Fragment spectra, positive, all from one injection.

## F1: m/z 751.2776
strong (>30%): 751.275 [C34H48NaO17+ precursor]
medium (5-30%): 541.186 [C23H34NaO13+] 427.172 [C22H28NaO7+] 347.092 [C21H15O5+] 331.102 [C14H19O9+] 479.992 371.181 [C29H23+] 718.118 543.168 239.913 63.969 413.221 509.353 231.058
Interpretation: Tentative composition C34H48NaO17+. Estimated probability 0.80. Eluted at 343 s.

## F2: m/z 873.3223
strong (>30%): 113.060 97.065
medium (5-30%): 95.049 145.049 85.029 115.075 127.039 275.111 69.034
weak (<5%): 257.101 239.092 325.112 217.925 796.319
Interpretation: Small ions: 127.039 C6H7O3+, 115.075 C6H11O2+, 113.060 C6H9O2+, 97.065 C6H9O+, 95.049 C6H7O+, 85.029 C4H5O2+, 69.034 C4H5O+. Eluted at 360 s.

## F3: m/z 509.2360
strong (>30%): 509.234 [C24H38NaO10+ precursor] 491.223 [C24H36NaO9+ (loss of H2O)]
medium (5-30%): 447.234 [C23H36NaO7+ (loss of CH2O3)] 465.246 [C23H38NaO8+ (loss of CO2)]
weak (<5%): 289.052 [C9H14NaO9+] 227.051 [C8H12NaO6+] 423.234 [C21H36NaO7+ (loss of C3H2O3)] 193.856 392.279 124.117 434.528 85.065 [C5H9O+] 54.044
Interpretation: C24H38NaO10+; most likely C24H38O10 as [M+Na]+. No structure assigned. Estimated probability 0.74. Eluted at 345 s.

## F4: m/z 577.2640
strong (>30%): 311.200 [C21H27O2+] 329.210 [C21H29O3+] 293.189 [C21H25O+]
medium (5-30%): 269.191 127.039 [C6H7O3+] 85.029 [C4H5O2+] 311.167 105.017 [C3H5O4+] 487.479 213.129 102.967 109.028 [C6H5O2+]
Interpretation: C30H41O11+; most likely C30H40O11 as [M+H]+. No structure assigned. Class: Steroids and steroid derivatives. Estimated probability 0.73. Eluted at 349 s.

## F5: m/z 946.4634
strong (>30%): 475.268 [C27H39O7+] 331.189 [C20H27O4+] 275.112 [C12H19O7+]
medium (5-30%): 145.049 325.112 [C12H21O10+] 257.102 [C12H17O6+] 239.091 [C12H15O5+] 145.086 [C7H13O3+] 163.060 [C6H11O5+] 225.111 [C12H17O4+] 313.179 [C20H25O3+]
weak (<5%): 209.080 [C11H13O4+] 189.075 295.168
Interpretation: Tentative composition C45H72NO20+. Estimated probability 0.51. Eluted at 351 s.

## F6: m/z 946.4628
strong (>30%): 331.190 [C20H27O4+] 475.267 [C27H39O7+] 145.049
medium (5-30%): 275.112 [C12H19O7+] 325.112 [C12H21O10+] 163.060 [C6H11O5+] 257.101 [C12H17O6+] 131.070 [C6H11O3+] 605.330 [C33H49O10+] 145.085 [C7H13O3+] 239.091 [C12H15O5+] 313.178 746.990 225.112 [C12H17O4+]
Interpretation: Tentative composition C45H72NO20+. Estimated probability 0.51. Eluted at 359 s.

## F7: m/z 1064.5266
strong (>30%): 325.112 [C12H21O10+] 333.206 [C20H29O4+]
medium (5-30%): 275.112 [C12H19O7+] 257.101 [C12H17O6+] 163.059 [C6H11O5+] 239.091 [C12H15O5+] 293.121 [C22H15N+•] 225.111 [C12H17O4+] 437.165 [C18H29O12+] 181.085 [C10H13O3+] 746.409 [C40H60NO12+] 315.196 [C20H27O3+] 325.151 455.176 [C18H31O13+]
Interpretation: C50H82NO23+; most likely C50H78O23 as [M+NH4]+. No structure assigned. Estimated probability 0.82. Eluted at 362 s.
Chance of each structure for C50H78O23 [M+NH4]+: CC1CCC2(OC1)OC1CC3C4CC=C5CC(OC6OC(CO)C(OC7OC(CO)C(O)C(OC8OCC(O)C(O)C8O)C7OC7OC(CO)C(O)C(O)C7O)C(O)C6O)CCC5(C)C4CC(=O)C3(C)C1C2C 0.09; CC1CCC2(OC1)OC1CC3C4CCC5CC(OC6OC(CO)C(OC7OC(CO)C(O)C(OC8OCC(O)C(O)C8O)C7OC7OC(CO)C(O)C(O)C7O)C(O)C6O)CCC5(C)C4=CC(=O)C3(C)C1C2C 0.08; CC1CCC2(OC1)OC1CC3C4CC=C5CC(OC6OC(CO)C(OC7OC(CO)C(O)C(OC8OCC(O)C(OC9OC(C(=O)O)C(O)C(O)C9O)C8O)C7O)C(O)C6O)CCC5(C)C4CCC3(C)C1C2C (in silico) 0.05; CC1CCC2(OC1)OC1CC3C4CC=C5CC(OC6OC(CO)C(OC7OC(CO)C(O)C(OC8OCC(OC9OC(C(=O)O)C(O)C(O)C9O)C(O)C8O)C7O)C(O)C6O)CCC5(C)C4CCC3(C)C1C2C (in silico) 0.04; something else 0.74

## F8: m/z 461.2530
strong (>30%): 461.253 [C26H37O7+ precursor] 313.179 [C20H25O3+]
medium (5-30%): 113.060 [C6H9O2+] 131.070 [C6H11O3+] 295.168 [C20H23O2+] 69.034 [C4H5O+] 337.057 145.101 [C11H13+]
weak (<5%): 95.049 [C6H7O+] 165.091 [C10H13O2+] 253.157 [C18H21O+] 337.091 235.148 [C18H19+] 337.023
Interpretation: C26H37O7+; most likely C26H36O7 as [M+H]+. No structure assigned. Estimated probability 0.71. Eluted at 350 s.
Chance of each structure for C26H36O7 [M+H]+: Cc1occc1C1CCC2C(CC=C3CC(OC4CC(O)C(O)C(C)O4)C(O)CC32C)C1=O 0.23; something else 0.77

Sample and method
Organism or sample type: Pachypodium succulentum
Instrument: Orbitrap Fusion
Material: stem
Setting: botanical garden, adult live plants
Data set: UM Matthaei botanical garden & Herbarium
